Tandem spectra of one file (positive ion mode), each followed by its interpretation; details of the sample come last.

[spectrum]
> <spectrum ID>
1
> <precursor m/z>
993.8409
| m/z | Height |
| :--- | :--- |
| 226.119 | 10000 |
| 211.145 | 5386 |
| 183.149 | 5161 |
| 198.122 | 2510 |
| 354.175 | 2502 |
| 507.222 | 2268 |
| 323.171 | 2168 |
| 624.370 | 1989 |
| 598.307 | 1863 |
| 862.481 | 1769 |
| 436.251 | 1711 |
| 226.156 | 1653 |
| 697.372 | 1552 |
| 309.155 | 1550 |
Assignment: No formula scored well. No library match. It comes off at 300 s.

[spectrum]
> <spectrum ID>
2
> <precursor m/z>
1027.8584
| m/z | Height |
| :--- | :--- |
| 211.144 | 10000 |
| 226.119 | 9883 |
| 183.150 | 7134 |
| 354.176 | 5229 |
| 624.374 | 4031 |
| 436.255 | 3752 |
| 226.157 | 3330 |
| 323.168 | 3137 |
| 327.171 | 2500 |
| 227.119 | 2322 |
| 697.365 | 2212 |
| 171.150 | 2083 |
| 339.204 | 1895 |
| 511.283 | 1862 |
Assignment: No formula scored well. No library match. It comes off at 301 s.

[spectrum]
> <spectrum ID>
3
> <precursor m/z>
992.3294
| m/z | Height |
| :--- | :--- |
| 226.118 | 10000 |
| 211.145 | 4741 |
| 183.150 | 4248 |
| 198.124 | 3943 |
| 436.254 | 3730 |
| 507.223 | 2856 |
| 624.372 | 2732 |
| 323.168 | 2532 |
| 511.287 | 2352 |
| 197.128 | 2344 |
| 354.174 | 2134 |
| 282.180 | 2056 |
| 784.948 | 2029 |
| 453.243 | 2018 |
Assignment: No formula scored well. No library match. It comes off at 313 s.

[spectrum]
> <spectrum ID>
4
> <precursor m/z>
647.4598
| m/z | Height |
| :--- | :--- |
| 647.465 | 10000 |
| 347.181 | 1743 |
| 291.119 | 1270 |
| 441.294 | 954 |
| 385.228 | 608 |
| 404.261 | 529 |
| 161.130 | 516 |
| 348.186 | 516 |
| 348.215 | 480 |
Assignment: Ion C42H64O3P+, likely [M+H]+ of C42H63O3P; structure open. Class: Benzene and substituted derivatives. Confidence 0.90. It comes off at 611 s.
Chance of each structure for C42H63O3P [M+H]+: 0.27 Irgafos 168, CC(C)(C)c1ccc(OP(Oc2ccc(C(C)(C)C)cc2C(C)(C)C)Oc2ccc(C(C)(C)C)cc2C(C)(C)C)c(C(C)(C)C)c1 | 0.06 tris(3,5-ditert-butylphenyl) phosphite, CC(C)(C)c1cc(OP(Oc2cc(C(C)(C)C)cc(C(C)(C)C)c2)Oc2cc(C(C)(C)C)cc(C(C)(C)C)c2)cc(C(C)(C)C)c1 | 0.67 something else
Annotated peaks: 291.119 C23H15+ | 347.181 C27H23+ | 647.465 C42H64O3P+ (precursor)

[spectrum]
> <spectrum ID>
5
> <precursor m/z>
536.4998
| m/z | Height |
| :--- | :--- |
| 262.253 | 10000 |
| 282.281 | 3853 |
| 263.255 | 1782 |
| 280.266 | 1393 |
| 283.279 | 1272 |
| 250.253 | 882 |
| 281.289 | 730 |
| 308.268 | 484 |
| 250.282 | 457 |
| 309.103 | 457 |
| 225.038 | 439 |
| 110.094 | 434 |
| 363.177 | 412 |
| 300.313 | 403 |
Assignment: Tentatively the lipid Cer 34:2;O2 (C34H65NO3, [M+H]+). Confidence 0.51. It comes off at 616 s.
Annotated peaks: 250.253 C17H32N+ | 262.253 C18H32N+ | 280.266 C18H34NO+ | 282.281 C18H36NO+

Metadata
Source: Homo sapiens
Instrument: maXis
Sample: clinical group: healthy; material: breast milk; method: positive ESI, C18 RP-UPLC, maXis Impact, 10 uL injection; extract: methanol-water (4:1)
